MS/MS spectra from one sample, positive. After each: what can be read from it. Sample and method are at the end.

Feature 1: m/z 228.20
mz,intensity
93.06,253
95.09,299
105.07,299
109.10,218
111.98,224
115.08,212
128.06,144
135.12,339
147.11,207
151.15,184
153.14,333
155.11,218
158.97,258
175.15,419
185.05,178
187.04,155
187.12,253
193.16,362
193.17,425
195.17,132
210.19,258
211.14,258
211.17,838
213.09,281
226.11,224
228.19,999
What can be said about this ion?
Tentative composition C13H26NO2+. Elutes at 4.6 min.

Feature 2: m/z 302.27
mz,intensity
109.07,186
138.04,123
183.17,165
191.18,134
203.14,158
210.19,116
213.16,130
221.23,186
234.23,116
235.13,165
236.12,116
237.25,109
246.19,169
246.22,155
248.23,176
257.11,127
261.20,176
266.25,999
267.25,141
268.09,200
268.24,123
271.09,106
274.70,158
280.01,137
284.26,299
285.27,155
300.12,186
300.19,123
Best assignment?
Tentative composition C17H36NO3+. Another ion of the same compound would help confirm this. Elutes at 4.6 min.

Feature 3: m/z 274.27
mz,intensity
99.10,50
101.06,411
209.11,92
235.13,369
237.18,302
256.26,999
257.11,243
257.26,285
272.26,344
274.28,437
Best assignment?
Tentative composition C16H36NO2+. This scan alone may not settle the call. Elutes at 5.2 min.

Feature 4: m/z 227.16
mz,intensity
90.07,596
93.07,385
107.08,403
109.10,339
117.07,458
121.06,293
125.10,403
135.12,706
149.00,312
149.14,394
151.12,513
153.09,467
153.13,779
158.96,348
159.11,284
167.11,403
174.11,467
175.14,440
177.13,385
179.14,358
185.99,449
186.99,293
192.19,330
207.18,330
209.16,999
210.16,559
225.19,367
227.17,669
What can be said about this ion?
Tentative composition C13H23O3+. Elutes at 5.4 min.

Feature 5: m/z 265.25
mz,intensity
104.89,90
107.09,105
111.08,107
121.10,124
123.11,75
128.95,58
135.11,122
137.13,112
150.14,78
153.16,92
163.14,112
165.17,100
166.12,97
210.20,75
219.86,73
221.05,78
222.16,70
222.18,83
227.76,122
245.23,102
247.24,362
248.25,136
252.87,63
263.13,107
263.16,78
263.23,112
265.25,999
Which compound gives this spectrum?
Tentative composition C18H33O+. Elutes at 7.9 min.

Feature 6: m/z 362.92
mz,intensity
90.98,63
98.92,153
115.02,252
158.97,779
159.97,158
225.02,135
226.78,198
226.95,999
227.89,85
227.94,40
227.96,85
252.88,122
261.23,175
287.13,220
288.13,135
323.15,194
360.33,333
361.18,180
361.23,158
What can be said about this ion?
Reads as inorganic or metal-containing ion. This scan alone may not settle the call. Confidence 0.71. Elutes at 8.9 min.

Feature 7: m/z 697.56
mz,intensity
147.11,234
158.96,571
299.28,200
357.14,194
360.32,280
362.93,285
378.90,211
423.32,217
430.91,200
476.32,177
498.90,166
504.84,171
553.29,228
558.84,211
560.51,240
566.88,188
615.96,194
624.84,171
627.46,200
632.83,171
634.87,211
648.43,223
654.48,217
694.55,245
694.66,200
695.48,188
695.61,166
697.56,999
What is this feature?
Reads as inorganic or metal-containing ion. Confidence 0.65. Elutes at 9.0 min.

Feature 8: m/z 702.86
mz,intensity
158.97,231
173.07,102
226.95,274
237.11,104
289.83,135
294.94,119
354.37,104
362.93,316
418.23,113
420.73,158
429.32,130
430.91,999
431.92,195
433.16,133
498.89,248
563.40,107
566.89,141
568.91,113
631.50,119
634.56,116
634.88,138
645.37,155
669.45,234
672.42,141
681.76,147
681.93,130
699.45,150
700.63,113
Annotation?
Probably not a sample metabolite as such: salt cluster ion, C10H6O16F6Na9+. This scan alone may not settle the call. Confidence 0.82. Elutes at 9.4 min.

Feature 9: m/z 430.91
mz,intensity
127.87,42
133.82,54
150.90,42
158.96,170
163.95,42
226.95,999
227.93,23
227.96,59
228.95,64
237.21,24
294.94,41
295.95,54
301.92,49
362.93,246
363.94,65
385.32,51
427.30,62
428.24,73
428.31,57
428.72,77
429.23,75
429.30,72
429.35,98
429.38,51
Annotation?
Reads as inorganic or metal-containing ion. Confidence 0.65. Elutes at 9.8 min.

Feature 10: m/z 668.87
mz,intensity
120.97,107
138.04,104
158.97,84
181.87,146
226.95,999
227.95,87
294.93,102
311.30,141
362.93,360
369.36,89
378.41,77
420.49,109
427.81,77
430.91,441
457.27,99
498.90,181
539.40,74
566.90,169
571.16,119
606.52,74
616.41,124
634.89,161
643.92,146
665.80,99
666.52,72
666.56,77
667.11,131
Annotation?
Reads as inorganic or metal-containing ion. Confidence 0.65. Elutes at 9.9 min.

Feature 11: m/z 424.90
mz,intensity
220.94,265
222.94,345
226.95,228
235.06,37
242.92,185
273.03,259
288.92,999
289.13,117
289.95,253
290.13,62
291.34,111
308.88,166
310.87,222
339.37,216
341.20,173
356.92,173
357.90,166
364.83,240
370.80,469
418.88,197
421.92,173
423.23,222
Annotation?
Reads as inorganic or metal-containing ion. Confidence 0.65. Elutes at 10.0 min.

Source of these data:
Species: Homo sapiens
MS platform: maXis
Preparation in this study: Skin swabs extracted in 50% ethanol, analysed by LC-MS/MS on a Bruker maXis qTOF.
Run details: time: day 6; material: facial skin swab
Data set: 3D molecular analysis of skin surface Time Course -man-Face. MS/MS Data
